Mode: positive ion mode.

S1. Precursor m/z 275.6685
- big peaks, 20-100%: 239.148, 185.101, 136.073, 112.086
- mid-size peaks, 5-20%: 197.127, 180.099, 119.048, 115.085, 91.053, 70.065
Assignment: By mass alone: 70.065 C4H8N+. RT = 3.2 min

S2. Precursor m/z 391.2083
- big peaks, 20-100%: 355.186 [C17H27N2O6+], 307.163 [C16H23N2O4+], 243.136, 242.149, 230.139 [C11H20NO4+], 197.128 [C10H17N2O2+], 132.101 [C6H14NO2+], 130.085 [C6H12NO2+], 129.066 [C5H9N2O2+], 84.044 [C4H6NO+]
Assignment: Tentative composition C17H31N2O8+. This scan alone may not settle the call. RT = 1.0 min

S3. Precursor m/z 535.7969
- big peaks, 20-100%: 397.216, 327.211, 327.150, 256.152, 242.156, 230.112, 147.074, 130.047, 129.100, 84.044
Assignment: By mass alone: 84.044 C4H6NO+. Possible markers: 84.044 (glutamate or glutamine fragment). RT = 3.1 min

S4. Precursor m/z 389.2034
- big peaks, 20-100%: 243.134 [C11H19N2O4+], 242.149 [C11H20N3O3+], 240.097 [C10H14N3O4+], 230.139 [C11H20NO4+], 197.129, 132.102 [C6H14NO2+], 130.086 [C6H12NO2+], 129.066 [C5H9N2O2+], 102.054 [C4H8NO2+], 84.044 [C4H6NO+]
Assignment: Tentatively Glu-Gln-Leu, CC(C)CC(NC(=O)C(CCC(N)=O)NC(=O)C(N)CCC(=O)O)C(=O)O or a related isomer (C16H28N4O7, [M+H]+). RT = 1.0 min.
Structure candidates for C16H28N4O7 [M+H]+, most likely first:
Glu-Gln-Leu, CC(C)CC(NC(=O)C(CCC(N)=O)NC(=O)C(N)CCC(=O)O)C(=O)O: 23%
Glu-Gln-Ile, CCC(C)C(NC(=O)C(CCC(N)=O)NC(=O)C(N)CCC(=O)O)C(=O)O: 6%
Gln-Glu-Leu, CC(C)CC(NC(=O)C(CCC(=O)O)NC(=O)C(N)CCC(N)=O)C(=O)O: 3%
other: 68%

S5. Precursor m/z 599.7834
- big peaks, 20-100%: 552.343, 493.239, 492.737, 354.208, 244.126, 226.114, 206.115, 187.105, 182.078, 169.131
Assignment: Not annotated. RT = 3.8 min

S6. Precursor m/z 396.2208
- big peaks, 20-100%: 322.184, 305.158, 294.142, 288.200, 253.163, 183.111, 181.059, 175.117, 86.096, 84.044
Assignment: Neutral losses: C3H9NO2 to 305.158. By mass alone: 86.096 C5H12N+, 84.044 C4H6NO+. Possible markers: 86.096 (leucine or isoleucine immonium), 84.044 (glutamate or glutamine fragment). RT = 4.0 min

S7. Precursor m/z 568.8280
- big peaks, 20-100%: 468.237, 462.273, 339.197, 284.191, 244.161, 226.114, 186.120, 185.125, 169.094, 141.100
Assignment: No annotation. RT = 3.9 min

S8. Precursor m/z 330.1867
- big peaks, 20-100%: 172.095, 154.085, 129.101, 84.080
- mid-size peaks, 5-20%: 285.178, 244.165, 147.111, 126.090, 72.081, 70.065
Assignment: By mass alone: 84.080 C5H10N+, 72.081 C4H10N+, 70.065 C4H8N+. Possible markers: 84.080 (lysine or pipecolate immonium). RT = 3.1 min

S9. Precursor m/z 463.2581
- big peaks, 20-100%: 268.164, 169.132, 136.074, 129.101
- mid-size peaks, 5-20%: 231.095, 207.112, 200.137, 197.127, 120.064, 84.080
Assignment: By mass alone: 84.080 C5H10N+. RT = 3.1 min

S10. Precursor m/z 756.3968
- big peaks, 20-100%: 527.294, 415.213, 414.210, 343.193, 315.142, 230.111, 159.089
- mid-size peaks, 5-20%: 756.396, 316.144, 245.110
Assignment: Not annotated. RT = 4.0 min

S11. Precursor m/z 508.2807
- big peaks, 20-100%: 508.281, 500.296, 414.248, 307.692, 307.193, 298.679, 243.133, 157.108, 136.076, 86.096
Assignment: By mass alone: 157.108 C6H13N4O+, 86.096 C5H12N+. Possible markers: 86.096 (leucine or isoleucine immonium). RT = 2.9 min

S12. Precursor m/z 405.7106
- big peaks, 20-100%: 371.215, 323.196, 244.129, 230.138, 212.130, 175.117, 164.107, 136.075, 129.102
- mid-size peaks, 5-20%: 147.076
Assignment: By mass alone: 164.107 C10H14NO+, 147.076 C5H11N2O3+, 129.102 C6H13N2O+. RT = 3.0 min

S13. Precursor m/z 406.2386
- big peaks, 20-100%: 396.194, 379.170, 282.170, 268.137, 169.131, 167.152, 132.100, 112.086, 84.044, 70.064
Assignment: By mass alone: 112.086 C5H10N3+, 84.044 C4H6NO+, 70.064 C4H8N+. Possible markers: 84.044 (glutamate or glutamine fragment), 70.064 (proline immonium). RT = 3.2 min

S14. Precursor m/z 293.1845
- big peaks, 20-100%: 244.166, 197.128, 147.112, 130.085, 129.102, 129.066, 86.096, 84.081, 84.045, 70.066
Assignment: By mass alone: 147.112 C6H15N2O2+, 129.102 C6H13N2O+, 129.066 C5H9N2O2+, 86.096 C5H12N+, 84.081 C5H10N+, 84.045 C4H6NO+, 70.066 C4H8N+. Possible markers: 86.096 (leucine or isoleucine immonium), 84.081 (lysine or pipecolate immonium), 84.045 (glutamate or glutamine fragment). RT = 1.4 min

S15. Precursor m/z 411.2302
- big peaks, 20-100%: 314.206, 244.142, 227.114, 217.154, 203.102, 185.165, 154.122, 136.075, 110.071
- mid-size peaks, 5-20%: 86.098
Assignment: By mass alone: 154.122 C9H16NO+, 136.075 C8H10NO+, 110.071 C5H8N3+. Possible markers: 136.075 (tyrosine immonium), 110.071 (histidine immonium). RT = 2.9 min

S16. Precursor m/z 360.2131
- big peaks, 20-100%: 130.086 [C6H12NO2+]
- mid-size peaks, 5-20%: 243.169 [C12H23N2O3+], 225.159 [C12H21N2O2+], 112.076 [C6H10NO+]
- small peaks, 0-5%: 131.090
Assignment: Ion C16H30N3O6+, likely [M+H]+ of C16H29N3O6; structure open. This scan alone may not settle the call. RT = 1.3 min.
Structure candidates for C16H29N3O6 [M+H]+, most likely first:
Ile-Ile-Asp, CCC(C)C(N)C(=O)NC(C(=O)NC(CC(=O)O)C(=O)O)C(C)CC: 8%
Ile-Leu-Asp, CCC(C)C(N)C(=O)NC(CC(C)C)C(=O)NC(CC(=O)O)C(=O)O: 6%
Leu-Ile-Asp, CCC(C)C(NC(=O)C(N)CC(C)C)C(=O)NC(CC(=O)O)C(=O)O: 6%
Leu-Leu-Asp, CC(C)CC(N)C(=O)NC(CC(C)C)C(=O)NC(CC(=O)O)C(=O)O: 5%
other: 75%

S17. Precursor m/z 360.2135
- big peaks, 20-100%: 225.159 [C12H21N2O2+], 130.086 [C6H12NO2+], 112.075 [C6H10NO+]
- mid-size peaks, 5-20%: 243.168 [C12H23N2O3+], 226.164, 157.097 [C7H13N2O2+], 131.088, 114.090 [C6H12NO+], 86.097 [C5H12N+], 84.081 [C5H10N+]
Assignment: Ion C16H30N3O6+, likely [M+H]+ of C16H29N3O6; structure open. This scan alone may not settle the call. RT = 0.7 min.
Structure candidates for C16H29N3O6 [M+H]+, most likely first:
Leu-Val-Glu, CC(C)CC(N)C(=O)NC(C(=O)NC(CCC(=O)O)C(=O)O)C(C)C: 7%
Ile-Val-Glu, CCC(C)C(N)C(=O)NC(C(=O)NC(CCC(=O)O)C(=O)O)C(C)C: 5%
other: 88%

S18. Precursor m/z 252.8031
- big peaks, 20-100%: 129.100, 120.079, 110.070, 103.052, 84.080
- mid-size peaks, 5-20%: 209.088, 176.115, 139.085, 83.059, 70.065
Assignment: Not annotated. RT = 3.2 min

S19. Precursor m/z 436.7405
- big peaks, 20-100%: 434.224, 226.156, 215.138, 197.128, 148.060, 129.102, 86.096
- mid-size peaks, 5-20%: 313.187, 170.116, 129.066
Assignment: By mass alone: 129.102 C6H13N2O+, 129.066 C5H9N2O2+, 86.096 C5H12N+. Possible markers: 86.096 (leucine or isoleucine immonium). RT = 2.9 min

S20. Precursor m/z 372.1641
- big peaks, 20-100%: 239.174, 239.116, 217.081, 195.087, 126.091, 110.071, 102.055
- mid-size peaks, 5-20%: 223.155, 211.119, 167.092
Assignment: By mass alone: 167.092 C7H11N4O+, 126.091 C7H12NO+, 102.055 C4H8NO2+. RT = 0.9 min

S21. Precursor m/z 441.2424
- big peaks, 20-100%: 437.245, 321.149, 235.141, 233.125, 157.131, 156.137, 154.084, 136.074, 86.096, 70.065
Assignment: By mass alone: 86.096 C5H12N+, 70.065 C4H8N+. Possible markers: 86.096 (leucine or isoleucine immonium), 70.065 (proline immonium). RT = 3.8 min

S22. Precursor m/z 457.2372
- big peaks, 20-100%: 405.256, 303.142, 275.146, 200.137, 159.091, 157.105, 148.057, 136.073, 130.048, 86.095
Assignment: By mass alone: 159.091 C10H11N2+. Possible markers: 159.091 (tryptophan immonium). RT = 3.8 min

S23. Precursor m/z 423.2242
- big peaks, 20-100%: 293.114 [C17H15N3O2+•], 292.129 [C14H18N3O4+], 247.108 [C13H15N2O3+], 242.149 [C11H20N3O3+], 182.081 [C9H12NO3+], 165.055, 136.075 [C8H10NO+], 131.117 [C6H15N2O+], 86.096 [C5H12N+]
- mid-size peaks, 5-20%: 208.096 [C11H14NO3+]
Assignment: Tentatively Leu-Gln-Tyr, CC(C)CC(N)C(=O)NC(CCC(N)=O)C(=O)NC(Cc1ccc(O)cc1)C(=O)O or a related isomer (C20H30N4O6, [M+H]+). Likely class: Polypeptides. RT = 2.6 min.
Structure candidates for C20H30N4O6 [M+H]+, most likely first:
Leu-Gln-Tyr, CC(C)CC(N)C(=O)NC(CCC(N)=O)C(=O)NC(Cc1ccc(O)cc1)C(=O)O: 41%
Ile-Gln-Tyr, CCC(C)C(N)C(=O)NC(CCC(N)=O)C(=O)NC(Cc1ccc(O)cc1)C(=O)O: 16%
other: 43%

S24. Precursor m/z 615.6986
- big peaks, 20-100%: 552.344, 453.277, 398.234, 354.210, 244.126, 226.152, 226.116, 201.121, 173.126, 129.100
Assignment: Unassigned. RT = 3.8 min

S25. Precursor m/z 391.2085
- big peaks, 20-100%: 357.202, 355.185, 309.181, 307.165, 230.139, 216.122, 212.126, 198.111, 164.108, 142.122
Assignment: Tentative composition C17H31N2O8+. This scan alone may not settle the call. RT = 1.6 min

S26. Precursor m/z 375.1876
- big peaks, 20-100%: 294.145 [C14H20N3O4+], 226.081 [C9H12N3O4+], 212.091 [C10H14NO4+], 199.071 [C8H11N2O4+], 183.112 [C9H15N2O2+], 181.060 [C8H9N2O3+], 166.087 [C9H12NO2+], 141.102 [C7H13N2O+], 102.054 [C4H8NO2+], 84.044 [C4H6NO+]
Assignment: Tentatively Glu-Asn-Leu, CC(C)CC(NC(=O)C(CC(N)=O)NC(=O)C(N)CCC(=O)O)C(=O)O or a related isomer (C15H26N4O7, [M+H]+). RT = 0.9 min.
Structure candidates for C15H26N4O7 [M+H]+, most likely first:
Glu-Asn-Leu, CC(C)CC(NC(=O)C(CC(N)=O)NC(=O)C(N)CCC(=O)O)C(=O)O: 21%
Glu-Asn-Ile, CCC(C)C(NC(=O)C(CC(N)=O)NC(=O)C(N)CCC(=O)O)C(=O)O: 7%
other: 72%

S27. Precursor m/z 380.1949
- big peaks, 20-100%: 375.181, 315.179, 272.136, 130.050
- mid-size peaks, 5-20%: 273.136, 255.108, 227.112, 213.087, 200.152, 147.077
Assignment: No confident match or formula. RT = 2.9 min

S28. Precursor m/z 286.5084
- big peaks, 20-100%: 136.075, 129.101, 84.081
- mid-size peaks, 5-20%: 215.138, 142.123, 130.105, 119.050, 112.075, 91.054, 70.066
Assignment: By mass alone: 84.081 C5H10N+. Possible markers: 84.081 (lysine or pipecolate immonium). RT = 0.9 min

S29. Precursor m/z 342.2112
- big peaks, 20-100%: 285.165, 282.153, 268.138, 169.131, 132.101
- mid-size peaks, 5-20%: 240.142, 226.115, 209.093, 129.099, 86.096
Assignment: By mass alone: 86.096 C5H12N+. Possible markers: 86.096 (leucine or isoleucine immonium). Tentative formulas, best first: C14H32NO8+ (37% of fragment height). RT = 3.1 min

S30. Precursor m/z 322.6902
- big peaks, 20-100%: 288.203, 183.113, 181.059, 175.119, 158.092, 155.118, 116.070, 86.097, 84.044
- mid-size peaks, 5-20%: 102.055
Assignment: By mass alone: 116.070 C5H10NO2+, 102.055 C4H8NO2+, 86.097 C5H12N+, 84.044 C4H6NO+. Possible markers: 86.097 (leucine or isoleucine immonium), 84.044 (glutamate or glutamine fragment). RT = 2.9 min

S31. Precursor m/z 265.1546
- big peaks, 20-100%: 120.080 [C8H10N+], 72.082 [C4H10N+]
- mid-size peaks, 5-20%: 166.086 [C9H12NO2+], 121.083
- small peaks, 0-5%: 103.055
Assignment: [M+H]+ of C14H20N2O3; probably Phenylalanylvaline, CC(C)C(NC(=O)C(N)Cc1ccccc1)C(=O)O or a near isomer. This scan alone may not settle the call. RT = 2.1 min.
Structure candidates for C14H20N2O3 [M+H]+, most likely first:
Phenylalanylvaline, CC(C)C(NC(=O)C(N)Cc1ccccc1)C(=O)O: 74%
other: 26%

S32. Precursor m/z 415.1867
- big peaks, 20-100%: 206.118 [C12H16NO2+], 135.067 [C8H9NO+•]
- mid-size peaks, 5-20%: 207.123, 188.107 [C12H14NO+], 136.072, 134.058
Assignment: Ion C22H27N2O6+, likely [M+H]+ of C22H26N2O6; structure open. Likely class: Carboxylic acids and derivatives. RT = 2.2 min

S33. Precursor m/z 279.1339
- big peaks, 20-100%: 175.120, 136.075 [C8H10NO+], 119.050 [C8H7O+], 116.071 [C5H10NO2+]
- mid-size peaks, 5-20%: 230.141, 158.093, 140.106 [C8H14NO+], 108.045 [C6H6NO+], 91.054 [C7H7+], 70.066 [C4H8N+]
Assignment: Tentatively tyrosyl-proline, NC(Cc1ccc(O)cc1)C(=O)N1CCCC1C(=O)O or a related isomer (C14H18N2O4, [M+H]+). Likely class: Carboxylic acids and derivatives. RT = 0.7 min.
Structure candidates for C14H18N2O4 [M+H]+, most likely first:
tyrosyl-proline, NC(Cc1ccc(O)cc1)C(=O)N1CCCC1C(=O)O: 58%
other: 42%

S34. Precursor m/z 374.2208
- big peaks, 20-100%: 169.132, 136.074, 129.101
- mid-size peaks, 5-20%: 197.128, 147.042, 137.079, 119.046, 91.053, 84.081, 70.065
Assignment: By mass alone: 84.081 C5H10N+, 70.065 C4H8N+. RT = 3.2 min

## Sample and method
Source given for the study: food metagenome
Instrument: maXis
Material: food and beverage
Extract: ethanol
Method: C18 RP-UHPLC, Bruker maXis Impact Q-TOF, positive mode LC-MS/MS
Dataset: Global Foodomics dataset 3500
Tags: food
Repository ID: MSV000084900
